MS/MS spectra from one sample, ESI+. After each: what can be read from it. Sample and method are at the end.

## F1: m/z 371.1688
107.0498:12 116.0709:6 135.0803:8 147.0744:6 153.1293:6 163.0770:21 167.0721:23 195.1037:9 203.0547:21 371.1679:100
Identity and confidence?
Likely formula C16H28O8 ([M+Na]+, ion C16H28NaO8+). This ion alone may not settle the call. Observed at 0.8 min.
Fragment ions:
371.1679 = C16H28NaO8+ precursor
203.0547 = C6H12NaO6+
195.1037 = C11H15O3+
167.0721 = C9H11O3+
163.0770 = C10H11O2+
153.1293 = C10H17O+
107.0498 = C7H7O+

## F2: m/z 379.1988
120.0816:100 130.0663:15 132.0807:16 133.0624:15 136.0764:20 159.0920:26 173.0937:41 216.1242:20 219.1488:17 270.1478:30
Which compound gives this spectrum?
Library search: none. No formula scored well. Fragments with one fitting formula: 159.0920 C10H11N2+, 130.0663 C9H8N+, 120.0816 C8H10N+. Possible markers: 159.0920 (tryptophan immonium), 130.0663 (indole methylene), 120.0816 (phenylalanine immonium). Observed at 0.8 min.

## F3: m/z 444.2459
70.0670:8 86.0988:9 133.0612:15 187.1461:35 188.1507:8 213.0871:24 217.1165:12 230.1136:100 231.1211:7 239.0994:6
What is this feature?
Ion formula C19H34N5O7+; adduct and structure open. A better scan would help confirm this. Observed at 0.8 min.

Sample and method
Source given for the study: food metagenome
Instrument: maXis
Material: food and beverage
Extract: ethanol
Method: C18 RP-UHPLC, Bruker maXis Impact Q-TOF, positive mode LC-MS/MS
Project: Global Foodomics dataset 3500
MassIVE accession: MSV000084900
